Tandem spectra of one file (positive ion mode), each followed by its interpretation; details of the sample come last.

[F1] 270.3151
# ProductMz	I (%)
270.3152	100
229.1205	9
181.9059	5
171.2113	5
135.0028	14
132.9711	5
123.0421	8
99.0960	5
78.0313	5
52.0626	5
Ion formula C18H40N+; adduct and structure open. tR 820 s.

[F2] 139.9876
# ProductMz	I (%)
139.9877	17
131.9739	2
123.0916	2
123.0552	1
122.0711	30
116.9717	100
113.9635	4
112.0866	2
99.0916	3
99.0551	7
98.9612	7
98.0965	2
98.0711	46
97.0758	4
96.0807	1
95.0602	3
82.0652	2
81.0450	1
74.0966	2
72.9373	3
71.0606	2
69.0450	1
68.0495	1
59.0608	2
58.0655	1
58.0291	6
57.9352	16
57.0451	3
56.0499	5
Probably not a sample metabolite as such: nickel adduct ion, NiC4H6N2+. tR 822 s.

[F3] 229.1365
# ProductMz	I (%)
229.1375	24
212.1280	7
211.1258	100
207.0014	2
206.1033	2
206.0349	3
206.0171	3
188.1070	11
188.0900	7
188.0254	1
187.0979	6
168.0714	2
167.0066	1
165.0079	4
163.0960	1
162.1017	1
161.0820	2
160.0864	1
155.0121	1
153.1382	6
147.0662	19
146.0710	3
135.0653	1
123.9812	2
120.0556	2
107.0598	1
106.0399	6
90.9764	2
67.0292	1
Best ion formula, uncertain: C11H21N2OS+. tR 822 s.

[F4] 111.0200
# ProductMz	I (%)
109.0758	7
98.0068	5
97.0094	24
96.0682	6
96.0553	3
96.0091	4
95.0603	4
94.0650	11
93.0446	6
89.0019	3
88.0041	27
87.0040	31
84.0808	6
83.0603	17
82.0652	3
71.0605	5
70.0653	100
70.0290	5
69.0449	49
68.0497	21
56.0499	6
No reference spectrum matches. No formula scored well. tR 823 s.

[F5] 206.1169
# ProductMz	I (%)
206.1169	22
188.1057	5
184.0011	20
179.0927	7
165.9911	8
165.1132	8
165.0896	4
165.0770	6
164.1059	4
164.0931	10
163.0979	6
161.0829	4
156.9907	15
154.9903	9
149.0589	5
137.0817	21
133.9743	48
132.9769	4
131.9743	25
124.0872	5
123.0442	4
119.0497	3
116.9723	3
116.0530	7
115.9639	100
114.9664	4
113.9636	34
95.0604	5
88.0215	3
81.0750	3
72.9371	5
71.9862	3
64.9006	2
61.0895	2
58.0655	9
Best ion formula, uncertain: C12H16NO2+. The call may need more than this one scan. Some main peaks are unassigned, so the spectrum may be mixed. tR 824 s.

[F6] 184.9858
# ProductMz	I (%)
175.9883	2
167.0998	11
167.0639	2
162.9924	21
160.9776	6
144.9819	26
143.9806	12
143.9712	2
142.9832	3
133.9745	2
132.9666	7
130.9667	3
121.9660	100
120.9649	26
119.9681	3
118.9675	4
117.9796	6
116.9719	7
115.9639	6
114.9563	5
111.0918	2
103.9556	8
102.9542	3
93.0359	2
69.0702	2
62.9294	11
Reads as inorganic or metal-containing ion. tR 824 s.

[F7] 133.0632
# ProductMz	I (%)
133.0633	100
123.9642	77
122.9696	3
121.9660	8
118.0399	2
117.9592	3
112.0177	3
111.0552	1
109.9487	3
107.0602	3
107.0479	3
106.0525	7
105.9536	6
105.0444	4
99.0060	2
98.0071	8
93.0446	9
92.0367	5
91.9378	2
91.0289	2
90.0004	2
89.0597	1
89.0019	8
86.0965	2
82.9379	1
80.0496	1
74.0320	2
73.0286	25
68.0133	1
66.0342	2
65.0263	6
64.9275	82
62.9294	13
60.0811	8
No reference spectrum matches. No formula scored well. By mass alone: 93.0446 C5H5N2+. tR 825 s.

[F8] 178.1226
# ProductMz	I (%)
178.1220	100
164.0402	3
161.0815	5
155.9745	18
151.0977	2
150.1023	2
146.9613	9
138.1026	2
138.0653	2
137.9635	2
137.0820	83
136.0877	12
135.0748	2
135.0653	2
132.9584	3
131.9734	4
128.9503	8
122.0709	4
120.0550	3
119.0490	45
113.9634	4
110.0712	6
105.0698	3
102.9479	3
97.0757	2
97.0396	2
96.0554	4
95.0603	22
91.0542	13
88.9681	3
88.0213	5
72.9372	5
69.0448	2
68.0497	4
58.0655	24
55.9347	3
C11H16NO+; most likely C11H16NO as [M]+. No structure assigned. tR 825 s.

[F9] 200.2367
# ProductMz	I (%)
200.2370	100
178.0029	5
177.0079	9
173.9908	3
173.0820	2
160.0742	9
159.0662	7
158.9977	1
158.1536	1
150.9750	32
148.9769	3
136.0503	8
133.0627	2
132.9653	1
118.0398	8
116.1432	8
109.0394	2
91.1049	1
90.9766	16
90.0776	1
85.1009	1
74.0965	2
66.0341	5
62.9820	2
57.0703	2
Best ion formula, uncertain: C13H30N+. The call may need more than this one scan. tR 826 s.

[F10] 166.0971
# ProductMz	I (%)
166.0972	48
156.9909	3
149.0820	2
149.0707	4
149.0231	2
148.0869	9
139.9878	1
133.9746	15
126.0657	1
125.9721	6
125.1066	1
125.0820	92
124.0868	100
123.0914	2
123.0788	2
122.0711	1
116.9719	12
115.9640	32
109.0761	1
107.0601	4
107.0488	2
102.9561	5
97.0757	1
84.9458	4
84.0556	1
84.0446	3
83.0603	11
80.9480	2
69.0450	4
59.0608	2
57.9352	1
C8H12N3O+; most likely C8H11N3O as [M+H]+. No structure assigned. tR 826 s.

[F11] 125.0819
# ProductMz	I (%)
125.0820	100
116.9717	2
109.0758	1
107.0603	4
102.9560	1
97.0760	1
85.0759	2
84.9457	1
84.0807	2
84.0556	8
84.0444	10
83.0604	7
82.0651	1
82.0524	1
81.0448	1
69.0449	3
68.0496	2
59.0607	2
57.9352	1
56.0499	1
Best ion formula, uncertain: C5H9N4+. tR 826 s.

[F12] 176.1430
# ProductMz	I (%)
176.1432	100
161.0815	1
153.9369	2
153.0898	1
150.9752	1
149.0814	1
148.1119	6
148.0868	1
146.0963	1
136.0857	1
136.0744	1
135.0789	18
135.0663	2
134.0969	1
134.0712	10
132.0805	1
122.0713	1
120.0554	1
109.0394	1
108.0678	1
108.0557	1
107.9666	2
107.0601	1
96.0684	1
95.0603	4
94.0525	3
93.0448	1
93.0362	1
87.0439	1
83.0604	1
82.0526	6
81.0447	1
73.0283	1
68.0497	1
Best ion formula, uncertain: C12H18N+. The call may need more than this one scan. tR 827 s.

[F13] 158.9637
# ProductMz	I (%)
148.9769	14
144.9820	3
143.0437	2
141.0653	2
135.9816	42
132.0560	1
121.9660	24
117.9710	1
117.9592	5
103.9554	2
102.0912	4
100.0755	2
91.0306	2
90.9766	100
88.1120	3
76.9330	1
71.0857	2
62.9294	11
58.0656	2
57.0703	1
Reads as inorganic or metal-containing ion. tR 827 s.

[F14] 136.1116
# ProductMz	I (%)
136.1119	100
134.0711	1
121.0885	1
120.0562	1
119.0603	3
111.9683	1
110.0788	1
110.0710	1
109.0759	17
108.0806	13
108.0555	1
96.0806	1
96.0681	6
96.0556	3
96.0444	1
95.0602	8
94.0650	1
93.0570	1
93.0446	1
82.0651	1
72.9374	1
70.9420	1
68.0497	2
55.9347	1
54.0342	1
Ion formula C9H14N+; adduct and structure open. tR 827 s.

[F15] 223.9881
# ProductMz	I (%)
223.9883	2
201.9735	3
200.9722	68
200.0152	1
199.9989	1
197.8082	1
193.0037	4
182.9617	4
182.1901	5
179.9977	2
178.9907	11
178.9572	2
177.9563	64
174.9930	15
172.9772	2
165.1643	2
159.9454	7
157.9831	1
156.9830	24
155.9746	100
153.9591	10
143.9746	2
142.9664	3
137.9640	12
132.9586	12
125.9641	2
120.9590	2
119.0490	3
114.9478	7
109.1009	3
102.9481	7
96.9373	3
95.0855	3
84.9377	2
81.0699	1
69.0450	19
Reads as inorganic or metal-containing ion. tR 828 s.

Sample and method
Acquired on: Q Exactive
Study design: Plasma and cerebrospinal fluid from people with HIV-associated neurocognitive disorder were analysed on a Q Exactive with three different LC columns (C8, C18, polar C18). The design is a column comparison test rather than a biological comparison.
This injection: method: positive mode, C18 column, Q Exactive; run type: blank
Dataset: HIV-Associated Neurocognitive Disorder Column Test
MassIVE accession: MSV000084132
